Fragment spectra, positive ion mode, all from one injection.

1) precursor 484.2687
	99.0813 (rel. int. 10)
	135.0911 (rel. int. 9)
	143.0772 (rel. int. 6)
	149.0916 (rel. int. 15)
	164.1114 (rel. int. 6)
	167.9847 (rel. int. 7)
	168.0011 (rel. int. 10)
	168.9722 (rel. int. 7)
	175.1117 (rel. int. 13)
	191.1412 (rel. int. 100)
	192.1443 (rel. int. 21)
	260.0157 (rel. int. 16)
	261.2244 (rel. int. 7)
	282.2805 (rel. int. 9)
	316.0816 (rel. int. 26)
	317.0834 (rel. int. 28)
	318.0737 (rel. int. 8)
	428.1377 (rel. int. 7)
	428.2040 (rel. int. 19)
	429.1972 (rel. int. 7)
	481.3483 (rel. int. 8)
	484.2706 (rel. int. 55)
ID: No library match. Formula: undetermined. Neutral losses: C4H8 to 428.2040. Low-mass fragments fit 135.0911 C8H11N2+, 99.0813 C6H11O+. Elutes at 557 s.

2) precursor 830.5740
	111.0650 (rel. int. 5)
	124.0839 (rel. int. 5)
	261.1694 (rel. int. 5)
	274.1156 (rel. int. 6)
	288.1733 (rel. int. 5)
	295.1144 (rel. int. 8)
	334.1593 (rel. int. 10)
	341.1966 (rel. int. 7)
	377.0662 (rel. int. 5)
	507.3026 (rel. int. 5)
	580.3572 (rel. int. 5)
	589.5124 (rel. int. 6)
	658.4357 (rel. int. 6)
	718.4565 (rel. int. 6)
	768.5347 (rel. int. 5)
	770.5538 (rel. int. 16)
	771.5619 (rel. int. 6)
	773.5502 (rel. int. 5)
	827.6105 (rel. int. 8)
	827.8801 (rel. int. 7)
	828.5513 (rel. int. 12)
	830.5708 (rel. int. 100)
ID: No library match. Formula: undetermined. Neutral losses: C2H4O2 to 770.5538. Low-mass fragments fit 111.0650 C4H7N4+. Elutes at 560 s.

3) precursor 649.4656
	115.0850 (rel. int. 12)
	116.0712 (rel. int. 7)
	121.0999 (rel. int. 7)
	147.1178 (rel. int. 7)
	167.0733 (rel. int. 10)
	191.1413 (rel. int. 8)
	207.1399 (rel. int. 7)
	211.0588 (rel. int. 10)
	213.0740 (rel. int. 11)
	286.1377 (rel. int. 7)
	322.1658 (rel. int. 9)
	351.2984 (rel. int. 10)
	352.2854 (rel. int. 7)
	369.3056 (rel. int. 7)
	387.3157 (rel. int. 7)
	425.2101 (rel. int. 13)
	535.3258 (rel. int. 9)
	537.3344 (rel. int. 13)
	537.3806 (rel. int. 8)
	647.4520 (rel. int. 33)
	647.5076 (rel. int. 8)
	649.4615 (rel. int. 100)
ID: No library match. Formula: undetermined. Low-mass fragments fit 116.0712 C5H10NO2+, 115.0850 C5H11N2O+. Elutes at 561 s.

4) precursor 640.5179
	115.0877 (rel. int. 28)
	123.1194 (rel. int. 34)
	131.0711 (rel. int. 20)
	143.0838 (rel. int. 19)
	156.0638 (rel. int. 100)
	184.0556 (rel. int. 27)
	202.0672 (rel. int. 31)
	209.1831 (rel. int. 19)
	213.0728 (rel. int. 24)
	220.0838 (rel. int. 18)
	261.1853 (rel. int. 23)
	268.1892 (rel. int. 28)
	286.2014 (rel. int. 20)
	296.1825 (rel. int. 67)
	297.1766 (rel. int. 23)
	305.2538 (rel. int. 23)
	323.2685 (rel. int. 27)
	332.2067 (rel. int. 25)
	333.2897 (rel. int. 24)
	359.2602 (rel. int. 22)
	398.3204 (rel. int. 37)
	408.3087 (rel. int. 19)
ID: Ion formula probably C37H70NO7+. A better scan would help confirm this. Elutes at 562 s.

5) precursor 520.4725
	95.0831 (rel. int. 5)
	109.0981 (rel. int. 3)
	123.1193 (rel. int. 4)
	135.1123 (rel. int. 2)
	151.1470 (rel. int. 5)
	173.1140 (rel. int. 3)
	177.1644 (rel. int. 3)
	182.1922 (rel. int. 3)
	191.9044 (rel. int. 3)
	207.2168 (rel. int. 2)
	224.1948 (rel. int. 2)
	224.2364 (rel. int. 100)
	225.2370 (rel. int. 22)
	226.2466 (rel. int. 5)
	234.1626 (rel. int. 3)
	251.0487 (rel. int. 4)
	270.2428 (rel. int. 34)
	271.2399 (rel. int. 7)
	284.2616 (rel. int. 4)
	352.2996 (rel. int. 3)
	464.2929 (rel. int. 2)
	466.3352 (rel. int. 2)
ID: A weak lead: Cer 33:3;O2, C33H61NO3, [M+H]+. A better scan would help confirm this. (p = 0.54). Elutes at 562 s.
Peaks: 271.2399: C20H31+ | 270.2428: C16H32NO2+ | 224.2364: C15H30N+ | 151.1470: C11H19+

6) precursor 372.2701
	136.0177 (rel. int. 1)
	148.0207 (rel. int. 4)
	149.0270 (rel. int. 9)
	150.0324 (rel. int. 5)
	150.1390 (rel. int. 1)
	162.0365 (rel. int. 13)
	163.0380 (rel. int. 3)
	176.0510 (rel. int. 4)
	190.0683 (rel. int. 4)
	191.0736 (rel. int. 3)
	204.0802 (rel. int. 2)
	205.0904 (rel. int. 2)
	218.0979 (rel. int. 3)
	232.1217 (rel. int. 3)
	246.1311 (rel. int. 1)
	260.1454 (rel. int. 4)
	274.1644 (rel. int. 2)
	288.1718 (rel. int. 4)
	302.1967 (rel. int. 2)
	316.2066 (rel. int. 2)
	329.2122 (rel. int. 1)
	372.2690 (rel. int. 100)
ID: Likely 2-[(Z)-heptadec-8-enyl]-1,3-benzothiazole, CCCCCCCCC=CCCCCCCCc1nc2ccccc2s1 or a close isomer (C24H37NS, [M+H]+). Likely class: Benzothiazoles. (p = 0.73). Elutes at 563 s.
Peaks: 372.2690: C24H38NS+ precursor | 316.2066: C20H30NS+ loss of C4H8 | 260.1454: C16H22NS+ | 246.1311: C15H20NS+ | 218.0979: C13H16NS+ | 190.0683: C11H12NS+ | 176.0510: C10H10NS+ | 162.0365: C9H8NS+ | 148.0207: C8H6NS+
Candidates for C24H37NS [M+H]+, with the chance of each: 2-[(Z)-heptadec-8-enyl]-1,3-benzothiazole, CCCCCCCCC=CCCCCCCCc1nc2ccccc2s1 (0.73) | none of these (0.27)

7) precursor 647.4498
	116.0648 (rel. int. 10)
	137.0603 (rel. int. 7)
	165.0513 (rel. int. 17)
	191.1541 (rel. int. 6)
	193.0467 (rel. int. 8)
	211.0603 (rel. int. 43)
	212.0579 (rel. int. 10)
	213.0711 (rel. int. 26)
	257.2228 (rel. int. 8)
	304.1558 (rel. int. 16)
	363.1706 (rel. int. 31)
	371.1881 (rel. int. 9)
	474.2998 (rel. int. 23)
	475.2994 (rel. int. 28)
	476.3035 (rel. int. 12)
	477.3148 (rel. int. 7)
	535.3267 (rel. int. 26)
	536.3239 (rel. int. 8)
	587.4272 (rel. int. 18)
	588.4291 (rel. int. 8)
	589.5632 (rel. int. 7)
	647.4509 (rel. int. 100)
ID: Ion formula probably C36H64NaO8+. A better scan would help confirm this. Elutes at 566 s.

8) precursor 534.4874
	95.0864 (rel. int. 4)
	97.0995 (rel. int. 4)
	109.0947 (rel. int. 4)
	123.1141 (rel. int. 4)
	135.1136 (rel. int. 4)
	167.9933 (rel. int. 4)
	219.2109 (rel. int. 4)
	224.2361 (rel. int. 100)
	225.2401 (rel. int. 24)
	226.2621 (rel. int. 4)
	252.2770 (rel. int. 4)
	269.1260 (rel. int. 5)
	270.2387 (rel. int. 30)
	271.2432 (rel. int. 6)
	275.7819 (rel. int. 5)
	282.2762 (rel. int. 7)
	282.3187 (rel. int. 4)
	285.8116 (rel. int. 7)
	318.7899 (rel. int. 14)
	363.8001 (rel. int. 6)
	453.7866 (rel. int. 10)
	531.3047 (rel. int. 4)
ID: C34H64NO3+; most likely C34H63NO3 as [M+H]+. No structure assigned. (p = 0.74). Elutes at 572 s.
Peaks: 282.2762: C18H36NO+ | 224.2361: C15H30N+

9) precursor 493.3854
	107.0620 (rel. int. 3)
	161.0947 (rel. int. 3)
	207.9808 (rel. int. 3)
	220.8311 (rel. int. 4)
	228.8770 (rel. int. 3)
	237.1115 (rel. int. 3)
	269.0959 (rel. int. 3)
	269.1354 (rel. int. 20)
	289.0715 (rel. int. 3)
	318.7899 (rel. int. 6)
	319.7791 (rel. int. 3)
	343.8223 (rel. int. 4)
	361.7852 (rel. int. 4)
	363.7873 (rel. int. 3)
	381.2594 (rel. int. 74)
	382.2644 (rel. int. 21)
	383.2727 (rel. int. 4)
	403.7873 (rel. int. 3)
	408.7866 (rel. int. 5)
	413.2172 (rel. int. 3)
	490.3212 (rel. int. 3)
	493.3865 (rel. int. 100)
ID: C28H54NaO5+; most likely C28H54O5 as [M+Na]+. No structure assigned. A better scan would help confirm this. (p = 0.78). Elutes at 573 s.
Peaks: 493.3865: C28H54NaO5+ precursor | 383.2727: C20H40NaO5+ | 381.2594: C20H38NaO5+
Candidates for C28H54O5 [M+Na]+, with the chance of each: 2-ethylhexyl 6-[6-(2-ethylhexoxy)-6-oxohexoxy]hexanoate, CCCCC(CC)COC(=O)CCCCCOCCCCCC(=O)OCC(CC)CCCC (0.17) | none of these (0.83)

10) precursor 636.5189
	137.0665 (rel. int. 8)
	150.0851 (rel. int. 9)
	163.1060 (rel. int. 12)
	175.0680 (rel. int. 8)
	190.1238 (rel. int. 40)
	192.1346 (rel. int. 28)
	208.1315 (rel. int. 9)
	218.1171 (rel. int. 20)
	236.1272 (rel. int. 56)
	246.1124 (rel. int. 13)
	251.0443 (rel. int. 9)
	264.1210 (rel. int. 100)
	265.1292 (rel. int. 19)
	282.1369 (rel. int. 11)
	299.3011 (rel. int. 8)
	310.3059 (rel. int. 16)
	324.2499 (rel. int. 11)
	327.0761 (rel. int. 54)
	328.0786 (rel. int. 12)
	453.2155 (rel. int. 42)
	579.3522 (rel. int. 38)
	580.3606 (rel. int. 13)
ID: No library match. Formula: undetermined. Low-mass fragments fit 163.1060 C6H15N2O3+. Elutes at 575 s.

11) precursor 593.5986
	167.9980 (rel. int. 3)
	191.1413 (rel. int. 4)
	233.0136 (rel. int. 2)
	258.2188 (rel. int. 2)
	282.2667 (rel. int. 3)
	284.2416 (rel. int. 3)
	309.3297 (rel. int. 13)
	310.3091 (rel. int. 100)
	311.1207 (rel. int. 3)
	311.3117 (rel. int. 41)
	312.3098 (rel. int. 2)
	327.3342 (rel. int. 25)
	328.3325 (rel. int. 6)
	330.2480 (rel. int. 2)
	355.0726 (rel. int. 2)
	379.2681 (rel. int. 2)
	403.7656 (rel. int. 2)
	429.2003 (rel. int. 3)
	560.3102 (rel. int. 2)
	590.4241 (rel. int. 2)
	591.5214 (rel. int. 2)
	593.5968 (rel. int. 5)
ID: Ion formula probably C38H77N2O2+. A better scan would help confirm this. (p = 0.82). Elutes at 575 s.
Peaks: 593.5968: C38H77N2O2+ precursor | 327.3342: C20H43N2O+ | 310.3091: C20H40NO+
Candidates for C38H76N2O2 [M+H]+, with the chance of each: CCCCCCCCCCCCCCCCCC(=O)NCCNC(=O)CCCCCCCCCCCCCCCCC (0.31) | CC(C)CCCCCCCCCCCCCCC(=O)NCCNC(=O)CCCCCCCCCCCCCCC(C)C (0.05) | none of these (0.64)

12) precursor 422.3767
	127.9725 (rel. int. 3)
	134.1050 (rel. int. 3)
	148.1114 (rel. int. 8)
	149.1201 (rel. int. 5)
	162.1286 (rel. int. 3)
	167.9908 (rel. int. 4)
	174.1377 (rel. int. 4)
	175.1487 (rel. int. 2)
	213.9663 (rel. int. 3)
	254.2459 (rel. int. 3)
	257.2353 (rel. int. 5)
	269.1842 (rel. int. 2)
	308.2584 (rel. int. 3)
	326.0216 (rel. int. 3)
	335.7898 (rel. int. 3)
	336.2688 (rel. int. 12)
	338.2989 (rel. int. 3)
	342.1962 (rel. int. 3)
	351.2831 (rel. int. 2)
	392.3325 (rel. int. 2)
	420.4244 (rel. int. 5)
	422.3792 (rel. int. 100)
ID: Ion formula probably C30H48N+. A better scan would help confirm this. Elutes at 575 s.

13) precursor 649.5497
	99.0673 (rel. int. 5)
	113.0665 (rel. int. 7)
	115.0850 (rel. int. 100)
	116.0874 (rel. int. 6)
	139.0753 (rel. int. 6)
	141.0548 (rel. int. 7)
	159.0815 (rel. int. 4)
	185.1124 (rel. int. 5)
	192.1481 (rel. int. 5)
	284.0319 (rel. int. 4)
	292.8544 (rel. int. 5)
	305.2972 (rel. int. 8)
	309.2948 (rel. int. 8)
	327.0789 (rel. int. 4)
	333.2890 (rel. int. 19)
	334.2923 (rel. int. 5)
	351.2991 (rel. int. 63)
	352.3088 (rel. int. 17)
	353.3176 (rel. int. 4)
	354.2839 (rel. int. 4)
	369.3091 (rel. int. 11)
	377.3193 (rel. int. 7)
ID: C39H73N2O5+; most likely C39H72N2O5 as [M+H]+. No structure assigned. (p = 0.80). Elutes at 582 s.
Peaks: 369.3091: C21H41N2O3+ | 351.2991: C21H39N2O2+ | 333.2890: C21H37N2O+ | 141.0548: C7H9O3+ | 139.0753: C8H11O2+ | 115.0850: C5H11N2O+
Candidates for C39H72N2O5 [M+H]+, with the chance of each: CCCCCC=CCC=CCCCCCCCC(=O)OC(CCCCCCCC)CCCCCCC(=O)NC(CCCN)C(=O)O (0.09) | CCCCCCC=CCCCCCCCCC(O)C(=O)OC(CCCCCCCCCCCCC)CC(=O)NC1CCCNC1=O (0.05) | none of these (0.86)

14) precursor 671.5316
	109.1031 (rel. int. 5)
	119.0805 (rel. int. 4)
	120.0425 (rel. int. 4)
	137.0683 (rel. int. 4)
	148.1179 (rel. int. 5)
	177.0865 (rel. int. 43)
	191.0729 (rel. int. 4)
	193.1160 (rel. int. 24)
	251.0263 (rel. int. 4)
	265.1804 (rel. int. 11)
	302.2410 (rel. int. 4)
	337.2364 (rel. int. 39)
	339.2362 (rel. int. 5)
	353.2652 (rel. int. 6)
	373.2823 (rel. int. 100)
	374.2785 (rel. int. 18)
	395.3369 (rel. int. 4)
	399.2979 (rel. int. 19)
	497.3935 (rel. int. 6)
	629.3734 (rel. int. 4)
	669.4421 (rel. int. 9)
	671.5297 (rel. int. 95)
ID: Ion formula probably C39H72N2NaO5+. This ion alone may not settle the call. (p = 0.66). Elutes at 582 s.
Peaks: 671.5297: C39H72N2NaO5+ precursor | 399.2979: C23H40N2NaO2+ | 395.3369: C25H44N2Na+ | 265.1804: C16H25O3+ | 177.0865: C6H13N2O4+ | 120.0425: C5H7NNaO+ | 119.0805: C4H11N2O2+

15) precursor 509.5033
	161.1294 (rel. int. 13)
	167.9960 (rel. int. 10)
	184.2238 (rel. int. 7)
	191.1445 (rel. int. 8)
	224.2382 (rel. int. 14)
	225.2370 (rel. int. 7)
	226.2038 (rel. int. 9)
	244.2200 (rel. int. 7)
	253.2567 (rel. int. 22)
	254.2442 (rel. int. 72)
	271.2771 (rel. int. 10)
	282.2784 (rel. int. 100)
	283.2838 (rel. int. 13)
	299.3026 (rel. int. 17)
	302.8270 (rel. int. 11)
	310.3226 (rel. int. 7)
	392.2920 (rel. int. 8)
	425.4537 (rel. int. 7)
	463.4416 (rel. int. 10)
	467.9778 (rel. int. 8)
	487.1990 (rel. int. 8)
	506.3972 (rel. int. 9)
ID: C32H65N2O2+; most likely C32H64N2O2 as [M+H]+. No structure assigned. Likely class: Fatty Acyls. A better scan would help confirm this. (p = 0.89). Elutes at 583 s.
Peaks: 299.3026: C18H39N2O+ | 282.2784: C18H36NO+ | 224.2382: C15H30N+ | 161.1294: C7H17N2O2+
Candidates for C32H64N2O2 [M+H]+, with the chance of each: N-[2-(tetradecanoylamino)ethyl]hexadecanamide, CCCCCCCCCCCCCCCC(=O)NCCNC(=O)CCCCCCCCCCCCC (0.45) | none of these (0.55)

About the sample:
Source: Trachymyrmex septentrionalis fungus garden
Acquired on: maXis
Study design: Fungus gardens of the ant Trachymyrmex septentrionalis were extracted and profiled by LC-MS/MS for metabolomics. Samples are numbered fungus garden extracts with no explicit treatment groups, alongside methanol blanks and standard mixes.
Sample: extract: DCM:MeOH 2:1; method: C18 UHPLC, maXis Q-TOF ESI; material: fungus garden
Data set: 20180213 NSF FGA metadata MassIVE
